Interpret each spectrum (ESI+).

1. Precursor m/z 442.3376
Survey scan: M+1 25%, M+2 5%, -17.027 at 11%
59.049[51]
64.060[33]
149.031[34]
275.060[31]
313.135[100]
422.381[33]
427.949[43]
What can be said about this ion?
Best ion formula, uncertain: C21H48NO8+. This scan alone may not settle the call. Observed at 117 s. Energy setting: 23.

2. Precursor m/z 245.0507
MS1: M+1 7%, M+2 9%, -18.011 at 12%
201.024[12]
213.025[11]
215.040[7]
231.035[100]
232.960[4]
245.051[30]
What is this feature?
Formula candidates: C7H17O5S2+, score 0.23; C9H14N2O2PS+, score 0.15. Losses from the precursor: CH4O to 213.025. Observed at 117 s. Energy setting: 23.

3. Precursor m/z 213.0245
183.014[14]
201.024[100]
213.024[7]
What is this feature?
Formula candidates: C9H10ClN2S+, score 0.52; C6H13O4S2+, score 0.47. The first would be C9H9ClN2S as [M+H]+. Observed at 117 s. Energy setting: 23.

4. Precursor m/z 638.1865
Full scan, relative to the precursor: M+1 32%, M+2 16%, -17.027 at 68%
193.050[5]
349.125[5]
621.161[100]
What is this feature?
Formula candidates: C33H36NO8S2+, score 0.14; C30H34F2NO10S+, score 0.13. Losses from the precursor: NH3 to 621.161. Observed at 118 s. Energy setting: 23.

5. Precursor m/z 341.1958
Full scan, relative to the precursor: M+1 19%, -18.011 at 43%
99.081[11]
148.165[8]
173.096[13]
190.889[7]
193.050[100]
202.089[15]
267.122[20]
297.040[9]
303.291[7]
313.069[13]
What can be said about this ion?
Best ion formula, uncertain: C18H29O6+. Another ion of the same compound would help confirm this. Observed at 118 s. Energy setting: 23.

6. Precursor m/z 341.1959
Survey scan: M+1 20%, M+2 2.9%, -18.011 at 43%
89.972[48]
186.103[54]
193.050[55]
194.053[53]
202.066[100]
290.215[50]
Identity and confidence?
Best ion formula, uncertain: C18H29O6+. Another ion of the same compound would help confirm this. Some main peaks are unassigned, so the spectrum may be mixed. Observed at 119 s. Energy setting: 23.

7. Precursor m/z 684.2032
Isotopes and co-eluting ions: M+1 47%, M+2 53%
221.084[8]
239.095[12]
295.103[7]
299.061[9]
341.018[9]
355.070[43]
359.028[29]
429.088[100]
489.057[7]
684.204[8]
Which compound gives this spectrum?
Reads as siloxane background ion. Estimated probability 0.95. Observed at 119 s. Energy setting: 23.

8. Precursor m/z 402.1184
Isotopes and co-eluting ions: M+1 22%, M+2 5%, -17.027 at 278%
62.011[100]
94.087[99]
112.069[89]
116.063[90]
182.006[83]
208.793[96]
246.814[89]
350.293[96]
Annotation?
Best ion formula, uncertain: C20H20NO8+. Another ion of the same compound would help confirm this. Some main peaks are unassigned, so the spectrum may be mixed. Observed at 120 s. Energy setting: 23.

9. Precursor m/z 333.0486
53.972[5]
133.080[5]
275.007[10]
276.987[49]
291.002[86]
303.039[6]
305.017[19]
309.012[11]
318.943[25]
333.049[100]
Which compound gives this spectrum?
Formula candidates: C13H18ClN2O2S2+, score 0.10. Losses from the precursor: C2H4 to 305.017, C3H6 to 291.002, C4H8 to 276.987. Observed at 120 s. Energy setting: 23.

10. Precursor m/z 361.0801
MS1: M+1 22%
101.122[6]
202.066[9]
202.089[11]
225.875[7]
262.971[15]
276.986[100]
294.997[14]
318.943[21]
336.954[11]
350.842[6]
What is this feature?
Formula candidates: C19H22BrO2+, score 0.97. Assuming C19H22BrO2+: assigned ions: 276.986 C13H10BrO2+, 262.971 C12H8BrO2+. Observed at 121 s. Energy setting: 23.

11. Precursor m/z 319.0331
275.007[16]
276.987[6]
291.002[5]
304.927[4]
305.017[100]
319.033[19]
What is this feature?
Formula candidates: C12H16ClN2O2S2+, score 0.22. Observed at 121 s. Energy setting: 23.

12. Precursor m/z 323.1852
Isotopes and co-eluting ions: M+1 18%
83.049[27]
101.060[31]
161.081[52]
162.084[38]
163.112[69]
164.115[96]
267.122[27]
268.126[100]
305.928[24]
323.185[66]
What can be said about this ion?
Best ion formula, uncertain: C18H27O5+. This scan alone may not settle the call. Some main peaks are unassigned, so the spectrum may be mixed. Observed at 122 s. Energy setting: 23.

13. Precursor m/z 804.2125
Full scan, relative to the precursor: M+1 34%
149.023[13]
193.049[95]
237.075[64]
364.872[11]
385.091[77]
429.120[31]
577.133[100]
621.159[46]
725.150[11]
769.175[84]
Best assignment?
Best ion formula, uncertain: C40H38NO17+. Estimated probability 0.83. Observed at 122 s. Energy setting: 23.
Peaks: 149.023 C8H5O3+ | 193.049 C10H9O4+ | 237.075 C12H13O5+ | 385.091 C20H17O8+ | 429.120 C25H19NO6+• | 577.133 C30H25O12+ | 621.159 C32H29O13+ | 725.150 C38H29O15+ | 769.175 C40H33O16+

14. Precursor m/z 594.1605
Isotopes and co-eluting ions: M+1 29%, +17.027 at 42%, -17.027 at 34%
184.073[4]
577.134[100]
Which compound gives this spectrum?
Best ion formula, uncertain: C30H28NO12+. Estimated probability 0.72. Observed at 122 s. Energy setting: 23.
Peaks: 577.134 C30H25O12+

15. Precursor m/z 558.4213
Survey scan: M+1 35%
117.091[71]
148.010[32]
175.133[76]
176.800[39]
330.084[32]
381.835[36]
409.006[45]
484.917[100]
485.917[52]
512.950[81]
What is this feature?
Ion formula C27H60NO10+; adduct and structure open. This scan alone may not settle the call. Some main peaks are unassigned, so the spectrum may be mixed. Observed at 123 s. Energy setting: 23.

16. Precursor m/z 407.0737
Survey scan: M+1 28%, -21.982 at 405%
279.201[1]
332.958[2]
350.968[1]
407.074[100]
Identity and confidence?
Best ion formula, uncertain: C20H16NaO8+. Another ion of the same compound would help confirm this. Observed at 123 s. Energy setting: 23.

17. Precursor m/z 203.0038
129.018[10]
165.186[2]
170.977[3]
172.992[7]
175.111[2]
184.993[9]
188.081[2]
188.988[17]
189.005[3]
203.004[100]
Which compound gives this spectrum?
Losses from the precursor: H2O to 184.993, CH2O to 172.992, CH4O to 170.977. Observed at 123 s. Energy setting: 23.

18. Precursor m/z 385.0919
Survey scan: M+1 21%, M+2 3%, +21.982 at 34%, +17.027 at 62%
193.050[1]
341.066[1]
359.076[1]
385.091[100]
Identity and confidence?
Best ion formula, uncertain: C20H17O8+. Estimated probability 0.87. Observed at 123 s. Energy setting: 23.
Peaks: 193.050 C10H9O4+ | 341.066 C18H13O7+ | 359.076 C18H15O8+ | 385.091 C20H17O8+ (precursor)

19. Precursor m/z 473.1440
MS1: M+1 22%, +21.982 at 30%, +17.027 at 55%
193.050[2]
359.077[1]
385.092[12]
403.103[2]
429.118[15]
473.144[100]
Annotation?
Tentatively O=C1OCCOCCOC(=O)c2cccc(c2)C(=O)OCCOCCOC(=O)c2cccc1c2 or a related isomer (C24H24O10, [M+H]+). Estimated probability 0.52. Observed at 124 s. Energy setting: 23.
Structure candidates for C24H24O10 [M+H]+, most likely first: O=C1OCCOCCOC(=O)c2ccc(cc2)C(=O)OCCOCCOC(=O)c2ccc1cc2: 0.30 | O=C1OCCOCCOC(=O)c2cccc(c2)C(=O)OCCOCCOC(=O)c2cccc1c2: 0.26 | O=C1OCCOCCOC(=O)c2ccccc2C(=O)OCCOCCOC(=O)c2ccccc21: 0.05 | not listed: 0.39
Peaks: 193.050 C10H9O4+ | 385.092 C20H17O8+ | 403.103 C20H19O9+ | 429.118 C22H21O9+ | 473.144 C24H25O10+ (precursor)

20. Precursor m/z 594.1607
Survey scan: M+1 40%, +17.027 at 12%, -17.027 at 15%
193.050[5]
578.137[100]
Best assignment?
Best ion formula, uncertain: C30H28NO12+. This scan alone may not settle the call. Observed at 124 s. Energy setting: 23.

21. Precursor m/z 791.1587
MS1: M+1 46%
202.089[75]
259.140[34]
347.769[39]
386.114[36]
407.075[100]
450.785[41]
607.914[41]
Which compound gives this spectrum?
Best ion formula, uncertain: C40H32NaO16+. Another ion of the same compound would help confirm this. Some main peaks are unassigned, so the spectrum may be mixed. Observed at 124 s. Energy setting: 23.

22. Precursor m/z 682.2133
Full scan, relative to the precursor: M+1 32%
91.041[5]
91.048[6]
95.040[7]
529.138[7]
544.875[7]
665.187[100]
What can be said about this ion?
Losses from the precursor: NH3 to 665.187. Observed at 124 s. Energy setting: 23.

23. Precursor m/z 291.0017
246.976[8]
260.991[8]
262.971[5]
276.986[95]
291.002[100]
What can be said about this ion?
Reads as inorganic or metal-containing ion. Estimated probability 0.80. Observed at 126 s. Energy setting: 23.

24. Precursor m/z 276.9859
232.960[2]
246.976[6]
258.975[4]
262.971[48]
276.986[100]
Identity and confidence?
Reads as inorganic or metal-containing ion. Estimated probability 0.80. Observed at 126 s. Energy setting: 23.

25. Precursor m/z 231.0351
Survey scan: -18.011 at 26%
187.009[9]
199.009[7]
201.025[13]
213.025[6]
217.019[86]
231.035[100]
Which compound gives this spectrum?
Reads as metal adduct ion. Estimated probability 0.51. Observed at 126 s. Energy setting: 23.

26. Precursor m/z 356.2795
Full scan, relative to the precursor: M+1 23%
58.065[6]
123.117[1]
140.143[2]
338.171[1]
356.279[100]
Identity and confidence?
C20H38NO4+; most likely C20H37NO4 as [M+H]+. No structure assigned. Estimated probability 0.71. Observed at 126 s. Energy setting: 23.
Peaks: 58.065 C3H8N+ | 123.117 C9H15+ | 140.143 C9H18N+ | 356.279 C20H38NO4+ (precursor)

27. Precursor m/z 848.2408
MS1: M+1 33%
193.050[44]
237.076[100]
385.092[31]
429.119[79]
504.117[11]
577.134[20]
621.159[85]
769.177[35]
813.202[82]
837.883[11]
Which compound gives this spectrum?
C42H42NO18+; most likely C42H38O18 as [M+NH4]+. No structure assigned. Estimated probability 0.81. Observed at 126 s. Energy setting: 23.
Structure candidates for C42H38O18 [M+NH4]+, most likely first: O=C(OCCO)c1ccc(C(=O)OCCOC(=O)c2ccc(C(=O)OCCOC(=O)c3ccc(C(=O)OCCOC(=O)c4ccc(C(=O)OCCO)cc4)cc3)cc2)cc1: 0.48 | not listed: 0.52
Peaks: 193.050 C10H9O4+ | 237.076 C12H13O5+ | 385.092 C20H17O8+ | 429.119 C22H21O9+ | 577.134 C30H25O12+ | 621.159 C32H29O13+ | 769.177 C40H33O16+ | 813.202 C42H37O17+

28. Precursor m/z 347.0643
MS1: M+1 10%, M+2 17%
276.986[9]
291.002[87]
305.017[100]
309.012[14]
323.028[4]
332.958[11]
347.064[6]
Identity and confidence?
Formula candidates: C12H16N2O8P+, score 0.17; C13H16ClN2O7+, score 0.15; C18H20BrO2+, score 0.11. Losses from the precursor: C3H6 to 305.017, C4H8 to 291.002. Observed at 127 s. Energy setting: 23.

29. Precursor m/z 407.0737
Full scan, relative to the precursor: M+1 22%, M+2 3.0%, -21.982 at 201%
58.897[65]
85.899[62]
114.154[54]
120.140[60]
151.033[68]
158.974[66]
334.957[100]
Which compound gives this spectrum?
Best ion formula, uncertain: C20H16NaO8+. Another ion of the same compound would help confirm this. Some main peaks are unassigned, so the spectrum may be mixed. Observed at 127 s. Energy setting: 23.

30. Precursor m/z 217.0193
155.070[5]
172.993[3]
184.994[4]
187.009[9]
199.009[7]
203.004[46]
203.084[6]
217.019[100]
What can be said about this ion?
Formula candidates: C8H10ClN2OS+, score 0.72. The first would be C8H9ClN2OS as [M+H]+. Assuming C8H10ClN2OS+: peaks explained: 203.004 C7H8ClN2OS+, 199.009 C8H8ClN2S+, 187.009 C7H8ClN2S+, 184.994 C7H6ClN2S+, 172.993 C6H6ClN2S+. Losses from the precursor: H2O to 199.009, CH2O to 187.009. Observed at 127 s. Energy setting: 23.

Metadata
Species: Homo sapiens
MS platform: Thermo Orbitrap Exploris 240
Material: cultured fibroblast cells
Time: 24 hours post infection
Strain: HFF-hTERT fibroblasts
Treatment: mock infection
This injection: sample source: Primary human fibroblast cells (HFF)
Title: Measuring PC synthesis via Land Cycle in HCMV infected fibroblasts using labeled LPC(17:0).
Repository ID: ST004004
